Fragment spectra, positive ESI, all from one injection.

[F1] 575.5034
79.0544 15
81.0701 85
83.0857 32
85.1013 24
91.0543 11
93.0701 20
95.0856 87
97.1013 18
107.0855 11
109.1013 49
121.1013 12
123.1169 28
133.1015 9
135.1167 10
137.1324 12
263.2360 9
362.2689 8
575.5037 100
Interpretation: Ion formula probably C37H67O4+. RT = 5.0 min.
Peak assignments: 79.0544: C6H7+; 81.0701: C6H9+; 83.0857: C6H11+; 85.1013: C6H13+; 91.0543: C7H7+; 93.0701: C7H9+; 95.0856: C7H11+; 97.1013: C7H13+; 107.0855: C8H11+; 109.1013: C8H13+; 121.1013: C9H13+; 123.1169: C9H15+; 133.1015: C10H13+; 135.1167: C10H15+; 137.1324: C10H17+; 263.2360: C18H31O+; 575.5037: C37H67O4+ (precursor)

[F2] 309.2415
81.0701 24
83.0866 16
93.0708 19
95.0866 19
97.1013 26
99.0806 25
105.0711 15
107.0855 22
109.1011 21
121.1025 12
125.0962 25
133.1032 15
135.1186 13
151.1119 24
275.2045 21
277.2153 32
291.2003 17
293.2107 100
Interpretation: Ion formula probably C19H33O3+. Confidence 0.76. RT = 5.0 min.
Peak assignments: 81.0701: C6H9+; 83.0866: C6H11+; 93.0708: C7H9+; 97.1013: C7H13+; 99.0806: C6H11O+; 107.0855: C8H11+; 109.1011: C8H13+; 125.0962: C8H13O+; 151.1119: C10H15O+; 277.2153: C18H29O2+ (loss of CH4O); 293.2107: C18H29O3+ (loss of CH4)

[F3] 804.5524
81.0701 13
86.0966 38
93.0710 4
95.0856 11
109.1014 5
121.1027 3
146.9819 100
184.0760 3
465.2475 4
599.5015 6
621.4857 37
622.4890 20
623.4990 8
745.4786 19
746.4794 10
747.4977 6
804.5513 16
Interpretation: A weak lead: PC 36:4, C44H80NO8P, [M+Na]+. Confidence 0.59. RT = 5.0 min.
Peak assignments: 81.0701: C6H9+; 86.0966: C5H12N+; 95.0856: C7H11+; 109.1014: C8H13+; 146.9819: C2H5NaO4P+; 745.4786: C41H71NaO8P+ (loss of C3H9N); 804.5513: C44H80NNaO8P+ (precursor)

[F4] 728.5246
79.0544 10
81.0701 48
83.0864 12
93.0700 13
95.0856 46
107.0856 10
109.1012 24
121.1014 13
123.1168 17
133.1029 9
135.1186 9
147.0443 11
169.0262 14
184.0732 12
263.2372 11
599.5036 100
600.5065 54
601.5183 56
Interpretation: Ion formula probably C40H75NO8P+. Confidence 0.79. RT = 5.0 min.
Candidates for C40H71O8P [M+NH4]+, with the chance of each: CCCCCC=CCC=CCCCCCCCC(=O)OCC(COP(=O)(O)OC)OC(=O)CCCCCCCC=CCC=CCCCCC 0.13; not listed 0.87
Peak assignments: 79.0544: C6H7+; 81.0701: C6H9+; 83.0864: C6H11+; 93.0700: C7H9+; 95.0856: C7H11+; 107.0856: C8H11+; 109.1012: C8H13+; 121.1014: C9H13+; 123.1168: C9H15+; 147.0443: C9H7O2+; 169.0262: C4H10O5P+; 184.0732: C5H15NO4P+; 263.2372: C18H31O+; 599.5036: C39H67O4+; 601.5183: C39H69O4+

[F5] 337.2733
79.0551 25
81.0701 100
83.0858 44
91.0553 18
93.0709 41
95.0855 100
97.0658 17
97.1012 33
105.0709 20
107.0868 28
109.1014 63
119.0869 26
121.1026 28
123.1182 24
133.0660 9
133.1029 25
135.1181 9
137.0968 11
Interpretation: By mass alone: 137.0968 C9H13O+, 109.1014 C8H13+, 97.1012 C7H13+, 95.0855 C7H11+, 83.0858 C6H11+, 81.0701 C6H9+. Formula candidates: C21H37O3+ (41% of fragment height). RT = 5.0 min

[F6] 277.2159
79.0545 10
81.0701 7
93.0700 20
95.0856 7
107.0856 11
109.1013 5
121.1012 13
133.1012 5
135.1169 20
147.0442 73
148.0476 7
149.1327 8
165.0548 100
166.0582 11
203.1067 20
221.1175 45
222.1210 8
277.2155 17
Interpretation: Composition C18H29O2+; not identified further. Much of the strong signal is not assigned to this ion. RT = 5.1 min

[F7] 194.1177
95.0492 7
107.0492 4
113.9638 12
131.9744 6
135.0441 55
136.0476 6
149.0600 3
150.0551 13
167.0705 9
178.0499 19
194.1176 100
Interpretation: Ion C11H16NO2+, likely [M+H]+ of C11H15NO2; structure open. Confidence 0.73. RT = 5.1 min.
Peak assignments: 95.0492: C6H7O+ (loss of C5H9NO); 107.0492: C7H7O+ (loss of C4H9NO); 135.0441: C8H7O2+ (loss of C3H9N); 149.0600: C9H9O2+ (loss of C2H7N); 150.0551: C8H8NO2+ (loss of C3H8); 194.1176: C11H16NO2+ (precursor)

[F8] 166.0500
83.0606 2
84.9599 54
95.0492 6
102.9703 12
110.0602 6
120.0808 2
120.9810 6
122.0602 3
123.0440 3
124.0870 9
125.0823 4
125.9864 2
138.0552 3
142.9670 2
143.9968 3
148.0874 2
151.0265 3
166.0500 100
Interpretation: Composition C8H8NO3+; not identified further. This scan alone may not settle the call. RT = 5.1 min

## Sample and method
Organism: Zea mays with Bacillus subtilis
Acquired on: Q-Exactive
Preparation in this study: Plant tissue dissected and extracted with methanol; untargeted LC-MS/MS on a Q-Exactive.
Sample metadata: treatment: Bacillus subtilis inoculation; material: corn plant tissue; extract: methanol
Study: Corn-Bacillus Interaction V
Repository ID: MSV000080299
